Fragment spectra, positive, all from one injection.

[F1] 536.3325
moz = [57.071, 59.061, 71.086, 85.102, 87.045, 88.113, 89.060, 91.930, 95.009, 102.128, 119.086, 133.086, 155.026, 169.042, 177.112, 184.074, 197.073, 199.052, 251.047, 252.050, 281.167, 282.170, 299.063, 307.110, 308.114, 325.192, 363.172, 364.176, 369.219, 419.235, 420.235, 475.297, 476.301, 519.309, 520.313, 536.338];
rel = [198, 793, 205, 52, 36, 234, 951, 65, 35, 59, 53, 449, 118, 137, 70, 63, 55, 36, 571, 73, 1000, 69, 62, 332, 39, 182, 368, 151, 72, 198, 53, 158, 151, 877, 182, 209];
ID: Losses from the precursor: NH3 to 519.309. Fragments with one fitting formula: 119.086 C9H11+, 102.128 C6H16N+, 89.060 C4H9O2+, 88.113 C5H14N+, 85.102 C6H13+, 71.086 C5H11+, 59.061 C2H7N2+, 57.071 C4H9+. Possible markers: 89.060 (polyethylene glycol unit). Eluted at 210 s.

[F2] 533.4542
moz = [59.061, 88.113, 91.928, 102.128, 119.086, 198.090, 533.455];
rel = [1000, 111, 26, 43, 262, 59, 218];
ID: Composition C32H62NaO4+; not identified further. Another ion of the same compound would help confirm this. Much of the strong signal is not assigned to this ion. Eluted at 206 s.

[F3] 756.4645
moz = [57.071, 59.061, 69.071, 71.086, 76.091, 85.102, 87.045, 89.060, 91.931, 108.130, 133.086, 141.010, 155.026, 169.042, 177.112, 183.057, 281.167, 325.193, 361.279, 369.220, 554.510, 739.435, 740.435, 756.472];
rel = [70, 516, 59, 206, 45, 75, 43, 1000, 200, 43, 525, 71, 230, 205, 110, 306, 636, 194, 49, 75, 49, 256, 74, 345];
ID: Fragments with one fitting formula: 89.060 C4H9O2+, 85.102 C6H13+, 71.086 C5H11+, 69.071 C5H9+, 59.061 C2H7N2+, 57.071 C4H9+. Possible markers: 89.060 (polyethylene glycol unit). Eluted at 210 s.

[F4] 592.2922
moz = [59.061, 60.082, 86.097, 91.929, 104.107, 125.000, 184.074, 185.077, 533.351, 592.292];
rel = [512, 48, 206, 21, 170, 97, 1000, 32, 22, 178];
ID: Fragments with one fitting formula: 104.107 C5H14NO+, 86.097 C5H12N+, 59.061 C2H7N2+. Possible markers: 104.107 (choline). Eluted at 213 s.

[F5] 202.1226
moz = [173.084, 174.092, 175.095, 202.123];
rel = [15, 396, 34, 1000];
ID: [M+H]+ of C13H15NO; best candidate, uncertain: 6-ethoxy-2,4-dimethylquinoline, CCOc1ccc2nc(C)cc(C)c2c1. Class: Quinolines and derivatives. Estimated probability 0.67. Eluted at 214 s.
Peak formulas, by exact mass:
  174.092 C11H12NO+ loss of C2H4
  202.123 precursor
Possible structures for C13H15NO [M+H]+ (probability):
  67% 6-ethoxy-2,4-dimethylquinoline, CCOc1ccc2nc(C)cc(C)c2c1
  33% not listed

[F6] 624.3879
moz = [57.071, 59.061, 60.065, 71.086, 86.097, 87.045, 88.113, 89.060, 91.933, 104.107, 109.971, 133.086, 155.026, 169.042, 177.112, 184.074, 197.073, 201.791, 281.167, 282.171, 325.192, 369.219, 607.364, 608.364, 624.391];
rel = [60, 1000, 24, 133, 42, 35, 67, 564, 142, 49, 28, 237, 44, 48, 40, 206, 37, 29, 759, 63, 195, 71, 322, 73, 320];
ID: Losses from the precursor: NH3 to 607.364. Fragments with one fitting formula: 89.060 C4H9O2+, 88.113 C5H14N+, 71.086 C5H11+, 59.061 C2H7N2+, 57.071 C4H9+. Possible markers: 89.060 (polyethylene glycol unit). Eluted at 200 s.

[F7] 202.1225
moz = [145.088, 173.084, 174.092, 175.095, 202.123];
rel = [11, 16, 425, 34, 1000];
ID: [M+H]+ of C13H15NO; best candidate, uncertain: 6-ethoxy-2,4-dimethylquinoline, CCOc1ccc2nc(C)cc(C)c2c1. Estimated probability 0.67. Eluted at 205 s.
Peak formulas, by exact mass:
  174.092 C11H12NO+ loss of C2H4
  202.123 precursor
Possible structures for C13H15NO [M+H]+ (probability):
  67% 6-ethoxy-2,4-dimethylquinoline, CCOc1ccc2nc(C)cc(C)c2c1
  33% not listed

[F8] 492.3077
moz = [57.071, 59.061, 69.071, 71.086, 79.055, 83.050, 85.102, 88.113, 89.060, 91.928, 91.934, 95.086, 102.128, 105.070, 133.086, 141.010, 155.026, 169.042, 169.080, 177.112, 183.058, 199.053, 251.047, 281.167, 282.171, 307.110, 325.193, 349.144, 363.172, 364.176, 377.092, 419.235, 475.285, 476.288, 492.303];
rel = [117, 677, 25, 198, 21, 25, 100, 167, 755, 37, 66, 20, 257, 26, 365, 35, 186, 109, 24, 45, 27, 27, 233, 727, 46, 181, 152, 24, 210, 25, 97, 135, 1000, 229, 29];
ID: Ion formula probably C25H47ClNO6+. Estimated probability 0.69. Eluted at 216 s.
Peak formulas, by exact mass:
  57.071 C4H9+
  71.086 C5H11+
  85.102 C6H13+
  155.026 C8H8ClO+
  169.042 C9H10ClO+
  251.047 C13H12ClO3+
  475.285 C25H44ClO6+ loss of NH3

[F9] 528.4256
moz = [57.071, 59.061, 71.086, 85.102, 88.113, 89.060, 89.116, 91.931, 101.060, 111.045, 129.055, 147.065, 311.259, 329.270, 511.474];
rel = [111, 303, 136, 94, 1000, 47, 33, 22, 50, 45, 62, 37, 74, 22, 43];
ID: Fragments with one fitting formula: 88.113 C5H14N+, 85.102 C6H13+, 71.086 C5H11+, 59.061 C2H7N2+, 57.071 C4H9+. Eluted at 206 s.

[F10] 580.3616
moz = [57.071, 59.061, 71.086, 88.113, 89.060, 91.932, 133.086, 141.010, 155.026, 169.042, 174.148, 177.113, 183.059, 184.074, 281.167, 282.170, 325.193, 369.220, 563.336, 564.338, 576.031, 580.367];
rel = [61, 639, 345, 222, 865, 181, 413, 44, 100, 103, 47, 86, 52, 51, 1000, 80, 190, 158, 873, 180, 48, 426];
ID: Ion formula probably C29H55ClNO8+. Estimated probability 0.64. Eluted at 204 s.
Peak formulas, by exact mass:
  57.071 C4H9+
  71.086 C5H11+
  141.010 C7H6ClO+
  155.026 C8H8ClO+
  169.042 C9H10ClO+
  183.059 C10H12ClO+
  281.167 C17H26ClO+
  563.336 C29H52ClO8+ loss of NH3
  580.367 precursor

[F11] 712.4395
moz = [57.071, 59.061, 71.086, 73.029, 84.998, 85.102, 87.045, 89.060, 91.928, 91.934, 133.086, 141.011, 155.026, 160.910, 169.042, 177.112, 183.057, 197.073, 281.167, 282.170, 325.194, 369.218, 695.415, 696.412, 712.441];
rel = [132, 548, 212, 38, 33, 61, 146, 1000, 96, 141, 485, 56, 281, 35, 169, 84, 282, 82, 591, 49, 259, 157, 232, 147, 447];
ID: Losses from the precursor: NH3 to 695.415. Fragments with one fitting formula: 89.060 C4H9O2+, 87.045 C4H7O2+, 85.102 C6H13+, 71.086 C5H11+, 59.061 C2H7N2+, 57.071 C4H9+. Possible markers: 89.060 (polyethylene glycol unit). Eluted at 213 s.

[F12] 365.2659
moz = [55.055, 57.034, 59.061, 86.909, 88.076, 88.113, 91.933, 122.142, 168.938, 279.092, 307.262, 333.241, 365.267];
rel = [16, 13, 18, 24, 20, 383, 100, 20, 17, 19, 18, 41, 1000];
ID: Formula candidates: C17H37N2O6+ (score 0.08, explains 62%). Losses from the precursor: CH4O to 333.241. Fragments with one fitting formula: 88.113 C5H14N+, 88.076 C4H10NO+. Eluted at 210 s.

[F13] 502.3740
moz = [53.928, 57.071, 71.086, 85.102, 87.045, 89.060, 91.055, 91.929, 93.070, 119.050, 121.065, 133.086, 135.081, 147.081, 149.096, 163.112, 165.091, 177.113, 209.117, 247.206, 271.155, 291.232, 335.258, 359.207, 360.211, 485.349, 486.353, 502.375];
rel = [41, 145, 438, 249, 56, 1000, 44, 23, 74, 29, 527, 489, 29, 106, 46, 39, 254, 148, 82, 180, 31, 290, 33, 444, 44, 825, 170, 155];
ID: Tentatively CCCCCCCCCc1ccc(OCCOCCOCCOCCOCCOCCO)cc1 or a related isomer (C27H48O7, [M+NH4]+). Estimated probability 0.51. Eluted at 206 s.
Peak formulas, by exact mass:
  57.071 C4H9+
  71.086 C5H11+
  85.102 C6H13+
  87.045 C4H7O2+
  91.055 C7H7+
  93.070 C7H9+
  121.065 C8H9O+
  147.081 C10H11O+
  149.096 C10H13O+
  165.091 C10H13O2+
  209.117 C12H17O3+
  247.206 C17H27O+
  359.207 C18H31O7+
  485.349 C27H49O7+ loss of NH3
  502.375 precursor
Possible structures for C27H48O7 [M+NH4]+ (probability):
  21% CCCCCCC(C)(C)c1ccc(OCCOCCOCCOCCOCCOCCO)cc1
  14% CCCCCCCCCc1ccc(OCCOCCOCCOCCOCCOCCO)cc1
  65% not listed

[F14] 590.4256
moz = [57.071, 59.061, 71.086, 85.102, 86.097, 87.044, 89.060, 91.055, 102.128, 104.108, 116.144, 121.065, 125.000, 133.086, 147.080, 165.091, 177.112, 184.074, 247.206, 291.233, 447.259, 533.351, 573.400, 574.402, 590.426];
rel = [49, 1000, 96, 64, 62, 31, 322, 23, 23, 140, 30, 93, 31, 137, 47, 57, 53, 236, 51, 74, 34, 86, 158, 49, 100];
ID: Composition C31H60NO9+; not identified further. Much of the strong signal is not assigned to this ion. Eluted at 208 s.

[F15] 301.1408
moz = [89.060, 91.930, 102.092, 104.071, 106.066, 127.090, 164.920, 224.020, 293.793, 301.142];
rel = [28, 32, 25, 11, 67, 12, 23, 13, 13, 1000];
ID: Fragments with one fitting formula: 106.066 C7H8N+, 104.071 C4H10NO2+, 89.060 C4H9O2+. Possible markers: 89.060 (polyethylene glycol unit). Eluted at 207 s.

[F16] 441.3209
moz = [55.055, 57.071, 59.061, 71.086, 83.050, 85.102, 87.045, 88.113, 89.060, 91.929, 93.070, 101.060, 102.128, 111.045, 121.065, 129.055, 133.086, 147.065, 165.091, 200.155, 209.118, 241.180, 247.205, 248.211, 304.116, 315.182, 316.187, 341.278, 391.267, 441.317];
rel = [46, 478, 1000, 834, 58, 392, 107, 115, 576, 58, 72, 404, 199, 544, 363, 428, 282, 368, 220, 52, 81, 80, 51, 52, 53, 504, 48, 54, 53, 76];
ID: Composition C25H45O6+; not identified further. Class: Benzene and substituted derivatives. Estimated probability 0.99. Eluted at 203 s.
Peak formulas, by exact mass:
  55.055 C4H7+
  57.071 C4H9+
  71.086 C5H11+
  83.050 C5H7O+
  85.102 C6H13+
  87.045 C4H7O2+
  93.070 C7H9+
  101.060 C5H9O2+
  111.045 C6H7O2+
  121.065 C8H9O+
  129.055 C6H9O3+
  147.065 C6H11O4+
  165.091 C10H13O2+
  209.118 C12H17O3+
  241.180 C14H25O3+
  315.182 C16H27O6+

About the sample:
Source: Homo sapiens
Mass spectrometer: Q-Exactive
Study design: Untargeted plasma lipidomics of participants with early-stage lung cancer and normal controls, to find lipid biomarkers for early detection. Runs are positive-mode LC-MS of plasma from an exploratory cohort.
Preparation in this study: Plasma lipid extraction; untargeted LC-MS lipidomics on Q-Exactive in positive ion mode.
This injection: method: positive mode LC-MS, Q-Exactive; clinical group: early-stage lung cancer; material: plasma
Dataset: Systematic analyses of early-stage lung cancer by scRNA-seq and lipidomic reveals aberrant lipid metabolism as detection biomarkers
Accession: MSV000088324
